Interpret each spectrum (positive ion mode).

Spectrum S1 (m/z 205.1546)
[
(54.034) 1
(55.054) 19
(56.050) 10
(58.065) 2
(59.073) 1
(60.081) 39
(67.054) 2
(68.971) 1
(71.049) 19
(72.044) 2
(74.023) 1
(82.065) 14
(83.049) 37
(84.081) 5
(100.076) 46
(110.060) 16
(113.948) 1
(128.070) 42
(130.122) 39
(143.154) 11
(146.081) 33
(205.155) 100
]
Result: Fragments with one fitting formula: 143.154 C8H19N2+, 130.122 C7H16NO+, 100.076 C5H10NO+, 84.081 C5H10N+, 83.049 C5H7O+, 71.049 C4H7O+, 67.054 C5H7+, 60.081 C3H10N+, 55.054 C4H7+. Retention 14.8 min.

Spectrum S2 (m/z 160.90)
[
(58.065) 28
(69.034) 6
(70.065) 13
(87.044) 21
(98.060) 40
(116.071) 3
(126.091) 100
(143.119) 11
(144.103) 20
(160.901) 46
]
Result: No annotation. Retention 14.8 min.

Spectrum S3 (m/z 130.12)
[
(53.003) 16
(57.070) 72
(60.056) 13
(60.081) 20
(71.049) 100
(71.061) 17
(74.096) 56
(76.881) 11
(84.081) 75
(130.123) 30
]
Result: Fragments with one fitting formula: 84.081 C5H10N+, 74.096 C4H12N+, 71.061 C3H7N2+, 60.081 C3H10N+. Retention 14.8 min.

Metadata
Source: Homo sapiens
Instrument: Q Exactive
Clinical group: resistant hypertension patients
Material: urine
Method: pHILIC, Q Exactive, positive mode MS/MS
Extract: chloroform/methanol/water (1:3:1)
Smoking: NonSmoker
Title: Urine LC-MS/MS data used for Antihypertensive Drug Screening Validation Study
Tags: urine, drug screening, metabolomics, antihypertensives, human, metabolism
